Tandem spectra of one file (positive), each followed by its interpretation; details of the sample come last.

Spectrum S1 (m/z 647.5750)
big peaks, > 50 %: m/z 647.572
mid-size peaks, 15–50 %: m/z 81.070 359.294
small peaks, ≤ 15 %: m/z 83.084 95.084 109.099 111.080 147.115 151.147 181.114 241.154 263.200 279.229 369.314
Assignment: Best ion formula, uncertain: C45H75O2+.

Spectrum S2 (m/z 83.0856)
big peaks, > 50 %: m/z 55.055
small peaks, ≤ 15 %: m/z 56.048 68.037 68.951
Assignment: The ion is C6H11+. A better scan would help confirm this. (p = 0.93).
Peak assignments: 55.055 C4H7+ (C2H4 lost)

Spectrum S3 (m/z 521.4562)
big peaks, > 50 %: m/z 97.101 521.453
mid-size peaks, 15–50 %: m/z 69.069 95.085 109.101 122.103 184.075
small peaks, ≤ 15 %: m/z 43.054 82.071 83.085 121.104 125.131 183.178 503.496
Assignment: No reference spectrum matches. Candidate ion formulas, none certain: C33H61O4+ (51% of fragment height). Top candidate: [M+H]+ of C33H60O4. Under C33H61O4+: fragments: 109.101 C8H13+, 97.101 C7H13+, 95.085 C7H11+, 83.085 C6H11+, 69.069 C5H9+, 43.054 C3H7+.

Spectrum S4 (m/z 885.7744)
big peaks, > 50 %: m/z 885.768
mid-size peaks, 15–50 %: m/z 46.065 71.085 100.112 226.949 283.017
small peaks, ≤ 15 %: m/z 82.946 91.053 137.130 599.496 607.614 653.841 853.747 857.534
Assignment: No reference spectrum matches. No formula scored well. Losses from the precursor: CH4O to 853.747. Low-mass fragments fit 100.112 C6H14N+, 71.085 C5H11+, 46.065 C2H8N+.

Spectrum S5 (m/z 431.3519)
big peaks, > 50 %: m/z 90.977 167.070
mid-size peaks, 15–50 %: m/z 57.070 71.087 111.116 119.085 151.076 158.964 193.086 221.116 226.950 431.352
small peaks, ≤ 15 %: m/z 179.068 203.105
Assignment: Best ion formula, uncertain: C28H47O3+. (p = 0.68).
Peak assignments: 57.070 C4H9+; 111.116 C8H15+; 119.085 C9H11+; 151.076 C9H11O2+; 167.070 C9H11O3+; 193.086 C11H13O3+; 221.116 C13H17O3+; 431.352 C28H47O3+ precursor
Ranked candidates for C28H46O3 [M+H]+: CC(=CCC1=C(O)C(C)=C(C)C(=O)C1=O)CCCC(C)CCCC(C)CCCC(C)C (0.28); CC1=C(C)C2=C(CCC(C)(CCCC(C)CCCC(C)CCCC(C)C)O2)C(=O)C1=O (0.16); COC1=C(CC=C(C)CCCC(C)CCCC(C)CCCC(C)C)C(=O)C(C)=CC1=O (0.04); other (0.52)

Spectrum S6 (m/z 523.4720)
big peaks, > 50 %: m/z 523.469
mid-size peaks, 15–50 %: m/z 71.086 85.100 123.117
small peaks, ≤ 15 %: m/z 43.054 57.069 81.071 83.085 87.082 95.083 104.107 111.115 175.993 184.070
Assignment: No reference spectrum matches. No formula scored well. Low-mass fragments fit 123.117 C9H15+, 104.107 C5H14NO+, 83.085 C6H11+, 71.086 C5H11+, 57.069 C4H9+, 43.054 C3H7+.

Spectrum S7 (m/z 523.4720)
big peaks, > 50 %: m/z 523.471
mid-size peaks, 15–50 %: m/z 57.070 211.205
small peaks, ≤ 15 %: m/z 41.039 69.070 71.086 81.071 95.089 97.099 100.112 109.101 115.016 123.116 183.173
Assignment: Best ion formula, uncertain: C33H63O4+. (p = 0.61).
Peak assignments: 41.039 C3H5+; 57.070 C4H9+; 69.070 C5H9+; 71.086 C5H11+; 109.101 C8H13+; 123.116 C9H15+; 211.205 C14H27O+; 523.471 C33H63O4+ precursor

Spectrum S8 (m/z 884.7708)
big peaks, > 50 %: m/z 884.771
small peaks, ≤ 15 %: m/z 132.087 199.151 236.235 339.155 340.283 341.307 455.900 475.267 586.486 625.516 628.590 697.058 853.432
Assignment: Best ion formula, uncertain: C56H102NO6+.

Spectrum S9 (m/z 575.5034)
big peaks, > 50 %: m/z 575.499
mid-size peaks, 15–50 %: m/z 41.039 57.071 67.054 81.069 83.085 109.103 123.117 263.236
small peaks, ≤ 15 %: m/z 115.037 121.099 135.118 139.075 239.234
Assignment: The ion is C37H67O4+. (p = 0.97).
Peak assignments: 41.039 C3H5+; 67.054 C5H7+; 81.069 C6H9+; 83.085 C6H11+; 123.117 C9H15+; 139.075 C8H11O2+; 263.236 C18H31O+; 575.499 C37H67O4+ precursor

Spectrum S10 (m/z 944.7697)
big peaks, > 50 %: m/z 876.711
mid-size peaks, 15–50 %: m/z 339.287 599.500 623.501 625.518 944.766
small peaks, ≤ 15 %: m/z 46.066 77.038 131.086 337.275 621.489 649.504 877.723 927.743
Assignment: The ion is C61H102NO6+.

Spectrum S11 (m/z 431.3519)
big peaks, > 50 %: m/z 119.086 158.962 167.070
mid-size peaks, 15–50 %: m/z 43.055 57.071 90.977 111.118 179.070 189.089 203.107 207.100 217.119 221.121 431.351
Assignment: Best ion formula, uncertain: C28H47O3+.

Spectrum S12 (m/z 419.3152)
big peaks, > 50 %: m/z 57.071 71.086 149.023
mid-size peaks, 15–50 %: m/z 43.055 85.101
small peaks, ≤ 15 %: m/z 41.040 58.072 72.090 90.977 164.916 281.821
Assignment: Best ion formula, uncertain: C26H43O4+. This spectrum alone may not be enough to confirm it. (p = 0.68).
Peak assignments: 43.055 C3H7+; 57.071 C4H9+; 71.086 C5H11+; 85.101 C6H13+; 149.023 C8H5O3+

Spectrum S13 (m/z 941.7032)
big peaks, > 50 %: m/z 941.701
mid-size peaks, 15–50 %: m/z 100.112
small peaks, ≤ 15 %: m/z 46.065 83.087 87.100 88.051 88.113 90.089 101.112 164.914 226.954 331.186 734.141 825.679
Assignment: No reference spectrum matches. No formula scored well. Low-mass fragments fit 100.112 C6H14N+, 46.065 C2H8N+.

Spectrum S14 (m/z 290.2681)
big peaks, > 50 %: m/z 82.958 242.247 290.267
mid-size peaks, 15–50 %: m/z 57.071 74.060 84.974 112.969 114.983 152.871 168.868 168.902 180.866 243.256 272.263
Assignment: Best ion formula, uncertain: C16H36NO3+. Much of the strong signal is not assigned to this ion.

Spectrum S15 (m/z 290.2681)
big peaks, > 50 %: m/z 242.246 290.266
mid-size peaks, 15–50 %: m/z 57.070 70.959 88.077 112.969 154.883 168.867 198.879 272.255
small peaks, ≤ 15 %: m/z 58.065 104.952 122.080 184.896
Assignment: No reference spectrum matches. No formula scored well. Low-mass fragments fit 58.065 C3H8N+, 57.070 C4H9+.

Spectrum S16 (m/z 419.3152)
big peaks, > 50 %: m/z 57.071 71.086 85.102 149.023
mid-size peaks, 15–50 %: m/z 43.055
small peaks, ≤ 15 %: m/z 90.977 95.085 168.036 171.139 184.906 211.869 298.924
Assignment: Best ion formula, uncertain: C26H43O4+. This spectrum alone may not be enough to confirm it. (p = 0.64).
Peak assignments: 43.055 C3H7+; 71.086 C5H11+; 85.102 C6H13+; 95.085 C7H11+; 149.023 C8H5O3+

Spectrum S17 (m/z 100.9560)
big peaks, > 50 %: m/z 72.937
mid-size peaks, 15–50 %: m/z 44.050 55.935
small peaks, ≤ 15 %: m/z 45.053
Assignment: Reads as inorganic or metal-containing ion. (p = 0.80).

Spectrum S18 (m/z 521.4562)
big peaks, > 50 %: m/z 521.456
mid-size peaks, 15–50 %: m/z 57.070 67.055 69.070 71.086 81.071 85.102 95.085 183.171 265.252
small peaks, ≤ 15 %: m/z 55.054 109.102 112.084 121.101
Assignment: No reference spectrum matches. No formula scored well. Low-mass fragments fit 121.101 C9H13+, 95.085 C7H11+, 71.086 C5H11+, 69.070 C5H9+, 57.070 C4H9+, 55.054 C4H7+.

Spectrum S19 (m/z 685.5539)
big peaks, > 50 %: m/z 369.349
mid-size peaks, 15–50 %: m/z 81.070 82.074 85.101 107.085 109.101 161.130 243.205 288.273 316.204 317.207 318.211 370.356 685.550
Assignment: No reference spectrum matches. No formula scored well. Low-mass fragments fit 109.101 C8H13+, 107.085 C8H11+, 85.101 C6H13+, 81.070 C6H9+.

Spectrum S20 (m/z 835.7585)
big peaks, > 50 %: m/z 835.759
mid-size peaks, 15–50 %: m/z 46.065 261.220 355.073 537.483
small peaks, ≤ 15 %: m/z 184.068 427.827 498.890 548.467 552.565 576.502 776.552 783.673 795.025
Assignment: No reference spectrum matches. No formula scored well. Low-mass fragments fit 46.065 C2H8N+.

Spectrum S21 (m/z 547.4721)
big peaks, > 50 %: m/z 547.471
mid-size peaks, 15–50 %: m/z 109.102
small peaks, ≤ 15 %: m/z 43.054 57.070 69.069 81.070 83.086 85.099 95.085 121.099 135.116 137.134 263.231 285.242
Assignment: Best ion formula, uncertain: C35H63O4+. (p = 0.88).
Peak assignments: 43.054 C3H7+; 57.070 C4H9+; 69.069 C5H9+; 81.070 C6H9+; 83.086 C6H11+; 95.085 C7H11+; 109.102 C8H13+; 135.116 C10H15+; 285.242 C17H33O3+; 547.471 C35H63O4+ precursor

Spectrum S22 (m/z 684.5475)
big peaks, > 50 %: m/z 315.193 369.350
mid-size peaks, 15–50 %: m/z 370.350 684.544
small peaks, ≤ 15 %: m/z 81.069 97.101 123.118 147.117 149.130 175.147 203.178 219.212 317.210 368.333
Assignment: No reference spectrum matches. No formula scored well. Low-mass fragments fit 97.101 C7H13+, 81.069 C6H9+.

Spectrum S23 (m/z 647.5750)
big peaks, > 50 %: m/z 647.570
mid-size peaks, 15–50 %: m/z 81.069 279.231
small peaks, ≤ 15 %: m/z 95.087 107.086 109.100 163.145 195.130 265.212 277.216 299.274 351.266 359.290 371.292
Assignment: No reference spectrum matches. No formula scored well. Low-mass fragments fit 107.086 C8H11+, 81.069 C6H9+.

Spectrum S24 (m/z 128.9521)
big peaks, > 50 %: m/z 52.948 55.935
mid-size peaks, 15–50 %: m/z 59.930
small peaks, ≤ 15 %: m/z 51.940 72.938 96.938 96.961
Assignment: Reads as inorganic or metal-containing ion. (p = 0.80).

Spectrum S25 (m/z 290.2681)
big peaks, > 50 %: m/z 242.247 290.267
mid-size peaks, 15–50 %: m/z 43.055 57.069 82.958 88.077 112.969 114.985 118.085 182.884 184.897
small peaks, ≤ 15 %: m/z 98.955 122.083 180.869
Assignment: Best ion formula, uncertain: C16H36NO3+.

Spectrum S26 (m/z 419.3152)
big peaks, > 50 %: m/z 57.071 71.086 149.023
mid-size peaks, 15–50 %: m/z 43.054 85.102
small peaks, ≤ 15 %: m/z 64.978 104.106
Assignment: Best ion formula, uncertain: C26H43O4+. This spectrum alone may not be enough to confirm it. (p = 0.67).
Peak assignments: 43.054 C3H7+; 71.086 C5H11+; 85.102 C6H13+; 149.023 C8H5O3+

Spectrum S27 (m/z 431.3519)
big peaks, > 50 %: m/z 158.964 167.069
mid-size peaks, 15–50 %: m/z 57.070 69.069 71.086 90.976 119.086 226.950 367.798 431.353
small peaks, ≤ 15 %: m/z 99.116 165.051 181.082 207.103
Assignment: Best ion formula, uncertain: C28H47O3+. (p = 0.83).
Peak assignments: 57.070 C4H9+; 69.069 C5H9+; 71.086 C5H11+; 99.116 C7H15+; 119.086 C9H11+; 167.069 C9H11O3+; 431.353 C28H47O3+ precursor

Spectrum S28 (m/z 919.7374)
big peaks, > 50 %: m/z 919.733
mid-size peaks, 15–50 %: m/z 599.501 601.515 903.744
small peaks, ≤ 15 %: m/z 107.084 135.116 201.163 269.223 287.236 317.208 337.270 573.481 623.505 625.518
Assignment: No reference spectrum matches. No formula scored well.

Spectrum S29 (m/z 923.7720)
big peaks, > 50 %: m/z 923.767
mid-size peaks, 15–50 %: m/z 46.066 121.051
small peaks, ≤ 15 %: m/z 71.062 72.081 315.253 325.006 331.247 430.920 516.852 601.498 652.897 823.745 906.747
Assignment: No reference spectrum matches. No formula scored well. Losses from the precursor: NH3 to 906.747. Low-mass fragments fit 121.051 C5H5N4+, 72.081 C4H10N+.

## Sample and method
Organism: Homo sapiens
Instrument: 6545 Q-TOF LC/MS
Dataset: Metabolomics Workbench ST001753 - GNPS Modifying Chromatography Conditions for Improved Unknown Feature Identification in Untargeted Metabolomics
